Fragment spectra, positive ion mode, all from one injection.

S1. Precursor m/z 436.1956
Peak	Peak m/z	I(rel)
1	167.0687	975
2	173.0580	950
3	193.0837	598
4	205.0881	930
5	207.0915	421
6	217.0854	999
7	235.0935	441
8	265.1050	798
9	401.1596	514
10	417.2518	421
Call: Tentative composition C22H30NO8+. Confidence 0.85. tR 3.7 min.
Peaks:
  401.1596 C22H25O7+
  265.1050 C14H17O5+
  217.0854 C13H13O3+
  173.0580 C11H9O2+
  167.0687 C9H11O3+

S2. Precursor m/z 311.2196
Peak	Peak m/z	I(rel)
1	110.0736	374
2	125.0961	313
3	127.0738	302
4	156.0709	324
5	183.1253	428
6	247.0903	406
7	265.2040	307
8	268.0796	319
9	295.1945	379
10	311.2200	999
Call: Tentative composition C18H31O4+. A better scan would help confirm this. Much of the strong signal is not assigned to this ion. tR 3.9 min.

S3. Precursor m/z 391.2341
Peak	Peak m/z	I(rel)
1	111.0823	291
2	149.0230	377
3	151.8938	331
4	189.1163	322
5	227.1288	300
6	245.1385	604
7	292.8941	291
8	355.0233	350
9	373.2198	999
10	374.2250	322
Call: Candidate ion formulas, none certain: C20H31N4O4+ (49% of fragment height). tR 4.0 min.

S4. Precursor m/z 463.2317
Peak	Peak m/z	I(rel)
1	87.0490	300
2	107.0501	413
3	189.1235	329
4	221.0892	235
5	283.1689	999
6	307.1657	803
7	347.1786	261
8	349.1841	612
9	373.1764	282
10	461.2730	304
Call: Tentative composition C25H35O8+. A better scan would help confirm this. Much of the strong signal is not assigned to this ion. tR 3.7 min.

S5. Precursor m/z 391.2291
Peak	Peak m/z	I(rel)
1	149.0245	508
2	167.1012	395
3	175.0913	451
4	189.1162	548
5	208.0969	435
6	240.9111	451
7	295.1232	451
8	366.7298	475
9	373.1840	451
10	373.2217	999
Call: Tentative composition C20H33F2O5+. A better scan would help confirm this. Much of the strong signal is not assigned to this ion. tR 4.0 min.

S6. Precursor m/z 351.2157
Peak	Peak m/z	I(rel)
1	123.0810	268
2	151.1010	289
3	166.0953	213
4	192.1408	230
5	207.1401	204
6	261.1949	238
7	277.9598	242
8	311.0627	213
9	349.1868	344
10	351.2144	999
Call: Tentative composition C20H31O5+. A better scan would help confirm this. Much of the strong signal is not assigned to this ion. tR 3.9 min.

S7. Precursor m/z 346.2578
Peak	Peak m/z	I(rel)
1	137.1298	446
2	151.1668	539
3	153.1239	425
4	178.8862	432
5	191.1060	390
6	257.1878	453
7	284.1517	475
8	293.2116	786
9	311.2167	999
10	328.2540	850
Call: Tentative composition C18H36NO5+. A better scan would help confirm this. Much of the strong signal is not assigned to this ion. tR 3.9 min.

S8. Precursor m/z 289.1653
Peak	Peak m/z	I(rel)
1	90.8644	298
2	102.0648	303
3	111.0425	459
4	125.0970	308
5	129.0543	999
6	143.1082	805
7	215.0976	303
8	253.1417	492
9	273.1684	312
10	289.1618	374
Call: Tentative composition C14H25O6+. Much of the strong signal is not assigned to this ion. tR 4.0 min.

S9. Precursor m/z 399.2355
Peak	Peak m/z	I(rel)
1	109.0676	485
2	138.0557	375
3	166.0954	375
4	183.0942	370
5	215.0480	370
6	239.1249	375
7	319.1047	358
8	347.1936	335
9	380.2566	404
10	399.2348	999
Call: Fragments with one fitting formula: 138.0557 C7H8NO2+. tR 4.0 min.

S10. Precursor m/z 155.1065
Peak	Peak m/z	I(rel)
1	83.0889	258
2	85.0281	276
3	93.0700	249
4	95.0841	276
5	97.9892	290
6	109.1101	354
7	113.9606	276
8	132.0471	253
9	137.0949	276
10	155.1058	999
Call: Composition C9H15O2+; not identified further. tR 3.9 min.

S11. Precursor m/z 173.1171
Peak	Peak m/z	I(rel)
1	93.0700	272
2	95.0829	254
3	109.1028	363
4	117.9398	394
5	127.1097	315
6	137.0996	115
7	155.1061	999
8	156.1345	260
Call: Composition C9H17O3+; not identified further. A better scan would help confirm this. tR 3.9 min.

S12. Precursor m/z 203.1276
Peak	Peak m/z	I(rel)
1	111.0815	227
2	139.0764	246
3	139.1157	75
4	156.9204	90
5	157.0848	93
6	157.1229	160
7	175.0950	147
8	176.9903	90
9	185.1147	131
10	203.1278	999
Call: Ion C10H19O4+, likely [M+H]+ of C10H18O4; structure open. A better scan would help confirm this. Confidence 0.92. tR 4.0 min.
Peaks:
  203.1278 C10H19O4+ precursor
  175.0950 C8H15O4+
  157.1229 C9H17O2+
  157.0848 C8H13O3+
  139.0764 C8H11O2+
  111.0815 C7H11O+
Possible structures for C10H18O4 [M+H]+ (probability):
  8-ethoxy-8-oxooctanoic acid, CCOC(=O)CCCCCCC(=O)O, p=14%
  other, p=86%

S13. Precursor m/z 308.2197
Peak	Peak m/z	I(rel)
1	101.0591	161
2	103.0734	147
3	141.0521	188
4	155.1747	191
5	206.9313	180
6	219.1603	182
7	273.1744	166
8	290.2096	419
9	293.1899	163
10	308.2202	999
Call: Tentative composition C18H30NO3+. A better scan would help confirm this. tR 3.8 min.

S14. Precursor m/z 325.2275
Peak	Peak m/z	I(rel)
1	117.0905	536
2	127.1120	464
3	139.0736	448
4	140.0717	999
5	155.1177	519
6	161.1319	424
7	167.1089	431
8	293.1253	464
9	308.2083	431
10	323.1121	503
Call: Composition C21H29N2O+; not identified further. A better scan would help confirm this. Much of the strong signal is not assigned to this ion. tR 3.9 min.

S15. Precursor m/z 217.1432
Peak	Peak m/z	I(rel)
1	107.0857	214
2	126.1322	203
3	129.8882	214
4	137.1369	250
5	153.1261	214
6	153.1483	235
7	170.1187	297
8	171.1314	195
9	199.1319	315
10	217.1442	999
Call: Ion C11H21O4+, likely [M+H]+ of C11H20O4; structure open. tR 4.0 min.

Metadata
Organism: Homo sapiens
MS platform: maXis
Clinical group: healthy
Material: skin swab, Arm
Time: week 5.5
Treatment: common beauty products applied
Method: C18 positive ESI, maXis Q-TOF
Title: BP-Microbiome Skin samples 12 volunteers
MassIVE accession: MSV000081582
